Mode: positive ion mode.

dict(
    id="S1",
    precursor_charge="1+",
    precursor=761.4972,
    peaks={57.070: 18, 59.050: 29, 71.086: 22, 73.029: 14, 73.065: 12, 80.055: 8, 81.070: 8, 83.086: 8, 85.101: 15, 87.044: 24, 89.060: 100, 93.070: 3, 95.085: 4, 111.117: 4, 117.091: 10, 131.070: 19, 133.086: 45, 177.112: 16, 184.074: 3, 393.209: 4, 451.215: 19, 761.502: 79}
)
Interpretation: Tentative composition C38H74NaO13+. This scan alone may not settle the call. (p = 0.56). Observed at 507 s.
Peak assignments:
m/z 57.070 C4H9+
m/z 59.050 C3H7O+
m/z 71.086 C5H11+
m/z 73.029 C3H5O2+
m/z 73.065 C4H9O+
m/z 81.070 C6H9+
m/z 83.086 C6H11+
m/z 85.101 C6H13+
m/z 87.044 C4H7O2+
m/z 89.060 C4H9O2+
m/z 95.085 C7H11+
m/z 117.091 C6H13O2+
m/z 131.070 C6H11O3+
m/z 177.112 C8H17O4+
m/z 393.209 C16H34NaO9+
m/z 761.502 C38H74NaO13+ (precursor)
Chance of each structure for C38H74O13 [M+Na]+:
CCCCCCCCCCCCCCCCCC(=O)OCCOCCOCCOCCOCCOCCOCCOCCOCCOCC(=O)O 0.40
something else 0.60

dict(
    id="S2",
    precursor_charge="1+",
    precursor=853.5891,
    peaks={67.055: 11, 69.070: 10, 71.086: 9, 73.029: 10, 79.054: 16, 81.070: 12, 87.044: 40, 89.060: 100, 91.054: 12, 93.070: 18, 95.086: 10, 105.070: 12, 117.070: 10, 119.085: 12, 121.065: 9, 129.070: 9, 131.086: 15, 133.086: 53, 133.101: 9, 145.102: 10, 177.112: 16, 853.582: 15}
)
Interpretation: Tentatively CC(O)COC(C)COC(C)COC(C)COC(C)COC(C)COC(C)COC(C)COC(C)COC(C)COC(C)COC(C)COC(C)COC(C)CO (C42H86O15, [M+Na]+). This ion alone may not settle the call. (p = 0.68). Observed at 379 s.
Peak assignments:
m/z 67.055 C5H7+
m/z 69.070 C5H9+
m/z 71.086 C5H11+
m/z 73.029 C3H5O2+
m/z 79.054 C6H7+
m/z 81.070 C6H9+
m/z 87.044 C4H7O2+
m/z 89.060 C4H9O2+
m/z 91.054 C7H7+
m/z 93.070 C7H9+
m/z 95.086 C7H11+
m/z 105.070 C8H9+
m/z 117.070 C9H9+
m/z 119.085 C9H11+
m/z 121.065 C8H9O+
m/z 129.070 C10H9+
m/z 131.086 C10H11+
m/z 145.102 C11H13+
m/z 177.112 C8H17O4+
m/z 853.582 C42H86NaO15+ (precursor)

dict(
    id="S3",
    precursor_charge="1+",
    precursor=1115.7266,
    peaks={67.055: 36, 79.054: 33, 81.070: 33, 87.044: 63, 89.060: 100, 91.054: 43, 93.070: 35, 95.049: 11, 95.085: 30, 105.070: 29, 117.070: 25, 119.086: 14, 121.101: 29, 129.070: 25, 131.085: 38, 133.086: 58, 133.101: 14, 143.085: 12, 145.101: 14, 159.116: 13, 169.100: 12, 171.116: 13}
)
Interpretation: Small ions: 171.116 C13H15+, 159.116 C12H15+, 145.101 C11H13+, 143.085 C11H11+, 131.085 C10H11+, 129.070 C10H9+, 121.101 C9H13+, 119.086 C9H11+, 117.070 C9H9+, 105.070 C8H9+, 95.085 C7H11+, 95.049 C6H7O+, 93.070 C7H9+, 91.054 C7H7+, 89.060 C4H9O2+, 87.044 C4H7O2+, 81.070 C6H9+, 79.054 C6H7+, 67.055 C5H7+. Possible markers: 91.054 (benzyl or tropylium), 89.060 (polyethylene glycol unit). Observed at 463 s.

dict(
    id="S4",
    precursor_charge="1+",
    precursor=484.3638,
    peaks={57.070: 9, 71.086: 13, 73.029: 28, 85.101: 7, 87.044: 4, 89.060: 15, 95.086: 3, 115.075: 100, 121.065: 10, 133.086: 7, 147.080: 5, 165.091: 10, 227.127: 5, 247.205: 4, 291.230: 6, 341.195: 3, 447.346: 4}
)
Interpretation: Tentative formulas, best first: C27H50NO6+ (score 0.68, explains 93%). Assuming C27H50NO6+: assigned ions: 247.205 C17H27O+, 227.127 C12H19O4+, 165.091 C10H13O2+, 147.080 C10H11O+, 121.065 C8H9O+, 115.075 C6H11O2+, 85.101 C6H13+, 73.029 C3H5O2+, 71.086 C5H11+, 57.070 C4H9+. Observed at 449 s.

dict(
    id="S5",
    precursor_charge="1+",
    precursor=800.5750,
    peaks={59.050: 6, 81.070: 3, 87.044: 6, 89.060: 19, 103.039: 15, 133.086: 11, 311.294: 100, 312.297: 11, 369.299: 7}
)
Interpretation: [M+NH4]+ of C40H78O14; probably CCCCCCCCCCCCCCCCCC(=O)OCCOCCOCCOCCOCCOCCOCCOCCOCCOCCOCC(=O)O or a near isomer. (p = 0.74). Observed at 508 s.
Peak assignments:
m/z 59.050 C3H7O+
m/z 87.044 C4H7O2+
m/z 89.060 C4H9O2+
m/z 103.039 C4H7O3+
m/z 311.294 C20H39O2+
m/z 369.299 C22H41O4+
Chance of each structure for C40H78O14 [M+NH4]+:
CCCCCCCCCCCCCCCCCC(=O)OCCOCCOCCOCCOCCOCCOCCOCCOCCOCCOCC(=O)O 0.74
something else 0.26

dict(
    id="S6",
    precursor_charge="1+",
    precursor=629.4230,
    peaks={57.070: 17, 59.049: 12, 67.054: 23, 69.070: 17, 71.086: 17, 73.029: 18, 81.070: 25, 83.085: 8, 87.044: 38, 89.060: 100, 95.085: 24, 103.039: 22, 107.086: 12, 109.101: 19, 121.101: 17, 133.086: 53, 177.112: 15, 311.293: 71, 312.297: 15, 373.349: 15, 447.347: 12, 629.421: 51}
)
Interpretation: Tentative composition C32H62NaO10+. This ion alone may not settle the call. (p = 0.68). Observed at 493 s.
Peak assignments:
m/z 57.070 C4H9+
m/z 59.049 C3H7O+
m/z 67.054 C5H7+
m/z 69.070 C5H9+
m/z 71.086 C5H11+
m/z 73.029 C3H5O2+
m/z 81.070 C6H9+
m/z 83.085 C6H11+
m/z 87.044 C4H7O2+
m/z 89.060 C4H9O2+
m/z 95.085 C7H11+
m/z 103.039 C4H7O3+
m/z 107.086 C8H11+
m/z 109.101 C8H13+
m/z 121.101 C9H13+
m/z 177.112 C8H17O4+
m/z 311.293 C20H39O2+
m/z 629.421 C32H62NaO10+ (precursor)

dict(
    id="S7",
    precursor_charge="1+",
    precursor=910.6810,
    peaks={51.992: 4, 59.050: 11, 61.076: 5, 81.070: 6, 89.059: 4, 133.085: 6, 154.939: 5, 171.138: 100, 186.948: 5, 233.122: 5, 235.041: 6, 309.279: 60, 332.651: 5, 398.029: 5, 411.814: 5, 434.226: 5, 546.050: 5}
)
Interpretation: Tentative composition C48H96NO14+. (p = 0.50). Observed at 561 s.
Peak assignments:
m/z 59.050 C3H7O+
m/z 81.070 C6H9+
m/z 171.138 C10H19O2+
m/z 309.279 C20H37O2+
Chance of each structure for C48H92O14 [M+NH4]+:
CCCCCCCCC=CCCCCCCCC(=O)OCCOCCOCCOCCOCCOCCOCCOCCOCCOCCOCCOC(=O)CCCCCCC (in silico) 0.12
something else 0.88

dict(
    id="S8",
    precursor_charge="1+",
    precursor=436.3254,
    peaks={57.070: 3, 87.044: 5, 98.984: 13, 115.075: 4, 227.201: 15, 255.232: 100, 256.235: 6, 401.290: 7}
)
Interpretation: Likely formula C22H42O7 ([M+NH4]+, ion C22H46NO7+). (p = 0.80). Observed at 440 s.
Peak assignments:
m/z 87.044 C4H7O2+
m/z 227.201 C14H27O2+
m/z 255.232 C16H31O2+
m/z 401.290 C22H41O6+ loss of H2O + NH3
Chance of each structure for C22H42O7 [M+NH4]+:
CCCCCCCCCCCCCC(=O)OCCOCCOCCOCC(=O)O (in silico) 0.16
2-[2-[2-(2-acetyloxyethoxy)ethoxy]ethoxy]ethyl dodecanoate, CCCCCCCCCCCC(=O)OCCOCCOCCOCCOC(C)=O 0.09
something else 0.75

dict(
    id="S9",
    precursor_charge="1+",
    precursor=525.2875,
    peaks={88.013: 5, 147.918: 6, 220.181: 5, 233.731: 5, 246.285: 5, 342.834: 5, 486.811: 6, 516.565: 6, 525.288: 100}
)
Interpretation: Tentative composition C22H46NaO12+. This ion alone may not settle the call. Observed at 562 s.

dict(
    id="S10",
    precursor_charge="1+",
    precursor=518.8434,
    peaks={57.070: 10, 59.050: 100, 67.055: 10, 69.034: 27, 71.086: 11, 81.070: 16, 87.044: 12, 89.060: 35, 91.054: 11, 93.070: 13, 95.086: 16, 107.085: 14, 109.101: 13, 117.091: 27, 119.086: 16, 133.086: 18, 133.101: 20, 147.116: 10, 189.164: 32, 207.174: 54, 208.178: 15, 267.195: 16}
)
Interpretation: Small ions: 147.116 C11H15+, 119.086 C9H11+, 117.091 C6H13O2+, 109.101 C8H13+, 107.085 C8H11+, 95.086 C7H11+, 93.070 C7H9+, 91.054 C7H7+, 89.060 C4H9O2+, 87.044 C4H7O2+, 81.070 C6H9+, 71.086 C5H11+, 69.034 C4H5O+, 67.055 C5H7+, 59.050 C3H7O+, 57.070 C4H9+. Possible markers: 89.060 (polyethylene glycol unit). Observed at 419 s.

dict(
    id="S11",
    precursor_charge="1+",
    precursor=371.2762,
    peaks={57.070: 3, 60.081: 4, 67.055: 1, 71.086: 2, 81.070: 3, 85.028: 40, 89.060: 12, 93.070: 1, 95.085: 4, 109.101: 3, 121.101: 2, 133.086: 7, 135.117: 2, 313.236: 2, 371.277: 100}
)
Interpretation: Small ions: 109.101 C8H13+, 95.085 C7H11+, 89.060 C4H9O2+, 85.028 C4H5O2+, 81.070 C6H9+, 60.081 C3H10N+, 57.070 C4H9+. Possible markers: 89.060 (polyethylene glycol unit), 85.028 (the acylcarnitine marker). Observed at 395 s.

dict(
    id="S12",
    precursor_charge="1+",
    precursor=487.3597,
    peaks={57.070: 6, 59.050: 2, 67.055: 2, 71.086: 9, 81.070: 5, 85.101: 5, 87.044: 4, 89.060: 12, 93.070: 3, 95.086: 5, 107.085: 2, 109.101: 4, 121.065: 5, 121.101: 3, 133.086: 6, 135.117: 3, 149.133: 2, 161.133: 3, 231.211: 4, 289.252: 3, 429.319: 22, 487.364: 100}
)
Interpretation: Small ions: 161.133 C12H17+, 149.133 C11H17+, 135.117 C10H15+, 121.101 C9H13+, 121.065 C8H9O+, 109.101 C8H13+, 107.085 C8H11+, 95.086 C7H11+, 93.070 C7H9+, 89.060 C4H9O2+, 87.044 C4H7O2+, 85.101 C6H13+, 81.070 C6H9+, 71.086 C5H11+, 67.055 C5H7+, 59.050 C3H7O+, 57.070 C4H9+. Possible markers: 89.060 (polyethylene glycol unit). Observed at 417 s.

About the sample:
Sample origin: Homo sapiens
MS platform: Q Exactive
Study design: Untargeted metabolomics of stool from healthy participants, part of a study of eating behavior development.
Extract: ethanol-water (9:1)
Material: stool
Method: C18 RP-UHPLC, Q Exactive, positive mode
Clinical group: healthy
Data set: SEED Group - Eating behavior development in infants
